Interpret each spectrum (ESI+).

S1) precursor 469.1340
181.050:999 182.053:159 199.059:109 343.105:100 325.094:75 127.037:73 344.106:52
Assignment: Best ion formula, uncertain: C19H26NaO12+. This scan alone may not settle the call. Confidence 0.80. Observed at 2.3 min.
Annotated peaks: 127.037 C4H8NaO3+; 181.050 C9H9O4+; 199.059 C7H12NaO5+

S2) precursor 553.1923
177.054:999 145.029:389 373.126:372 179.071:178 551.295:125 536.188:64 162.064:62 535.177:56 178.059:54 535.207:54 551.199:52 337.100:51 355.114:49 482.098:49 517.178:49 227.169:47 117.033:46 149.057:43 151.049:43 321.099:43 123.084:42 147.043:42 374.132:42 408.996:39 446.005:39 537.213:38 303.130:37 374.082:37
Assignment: Best ion formula, uncertain: C26H33O13+. This scan alone may not settle the call. Confidence 0.86. Observed at 2.2 min.
Annotated peaks: 117.033 C8H5O+; 145.029 C9H5O2+; 177.054 C10H9O3+; 179.071 C10H11O3+; 337.100 C9H21O13+

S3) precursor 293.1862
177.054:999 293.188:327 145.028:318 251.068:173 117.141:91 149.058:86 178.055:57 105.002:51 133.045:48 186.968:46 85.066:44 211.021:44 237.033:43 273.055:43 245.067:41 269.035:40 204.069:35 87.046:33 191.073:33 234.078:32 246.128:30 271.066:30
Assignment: Likely formula C16H24N2O3 ([M+H]+, ion C16H25N2O3+). This scan alone may not settle the call. Confidence 0.77. Observed at 2.2 min.
Candidates for C16H24N2O3 [M+H]+, with the chance of each: COc1cc(C=CC(=O)NCCCCCCN)ccc1O (in silico) 0.11; CNCCCCCNC(=O)C=Cc1ccc(O)c(OC)c1 (in silico) 0.03; something else 0.86
Annotated peaks: 85.066 C5H9O+; 145.028 C9H5O2+; 177.054 C10H9O3+; 293.188 C16H25N2O3+ (precursor)

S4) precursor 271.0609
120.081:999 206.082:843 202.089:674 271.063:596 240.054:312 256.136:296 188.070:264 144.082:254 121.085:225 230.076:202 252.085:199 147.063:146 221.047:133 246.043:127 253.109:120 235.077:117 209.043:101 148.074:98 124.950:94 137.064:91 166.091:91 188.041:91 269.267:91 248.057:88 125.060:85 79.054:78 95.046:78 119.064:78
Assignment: By mass alone: 120.081 C8H10N+, 79.054 C6H7+. Formula: undetermined. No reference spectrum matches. Observed at 2.2 min.

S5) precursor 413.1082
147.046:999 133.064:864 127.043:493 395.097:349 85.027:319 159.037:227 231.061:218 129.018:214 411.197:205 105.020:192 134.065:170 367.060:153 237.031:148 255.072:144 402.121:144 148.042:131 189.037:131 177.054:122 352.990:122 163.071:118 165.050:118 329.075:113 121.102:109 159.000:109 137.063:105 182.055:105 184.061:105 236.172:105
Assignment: Mass differences fit H2O to 395.097. By mass alone: 121.102 C9H13+. Formula: undetermined. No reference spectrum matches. Observed at 2.3 min.

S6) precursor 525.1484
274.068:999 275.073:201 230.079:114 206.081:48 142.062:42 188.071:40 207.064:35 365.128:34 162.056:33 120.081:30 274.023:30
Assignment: Likely n-carboxyacetyl-d-phenylalanine, O=C(O)CC(=O)NC(Cc1ccccc1)C(=O)O (C12H13NO5, [2M+Na]+). Another ion of the same compound would help confirm this. Confidence 0.70. Observed at 2.2 min.
Annotated peaks: 206.081 C11H12NO3+; 230.079 C11H13NNaO3+; 274.068 C12H13NNaO5+

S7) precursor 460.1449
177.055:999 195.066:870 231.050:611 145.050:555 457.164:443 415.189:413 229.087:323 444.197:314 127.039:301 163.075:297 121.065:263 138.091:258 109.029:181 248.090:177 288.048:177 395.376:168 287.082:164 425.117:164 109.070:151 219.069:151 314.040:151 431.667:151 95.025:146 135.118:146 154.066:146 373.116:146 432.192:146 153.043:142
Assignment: Best ion formula, uncertain: C19H26NO12+. Confidence 0.83. Observed at 2.4 min.
Annotated peaks: 109.029 C6H5O2+; 121.065 C8H9O+; 127.039 C6H7O3+; 135.118 C10H15+; 145.050 C6H9O4+; 153.043 C7H7NO3+•; 154.066 C11H8N+; 177.055 C10H9O3+; 195.066 C10H11O4+; 229.087 C14H13O3+; 231.050 C9H11O7+; 288.048 C11H12O9+•

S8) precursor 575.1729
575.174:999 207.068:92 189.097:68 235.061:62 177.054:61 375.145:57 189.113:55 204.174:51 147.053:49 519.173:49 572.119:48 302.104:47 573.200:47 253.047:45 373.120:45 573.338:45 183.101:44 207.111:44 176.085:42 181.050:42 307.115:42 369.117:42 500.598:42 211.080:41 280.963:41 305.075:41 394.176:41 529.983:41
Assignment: Best ion formula, uncertain: C26H32NaO13+. Another ion of the same compound would help confirm this. Observed at 2.3 min.

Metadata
Organism or sample type: Citrus sinensis
Mass spectrometer: maXis 4G
Preparation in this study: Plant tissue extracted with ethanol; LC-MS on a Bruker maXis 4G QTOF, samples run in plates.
This injection: health: Sick; hlb disease rating: 4; genotype: rootstock: Swingle; material: Budwood; strain: Valencia
Dataset: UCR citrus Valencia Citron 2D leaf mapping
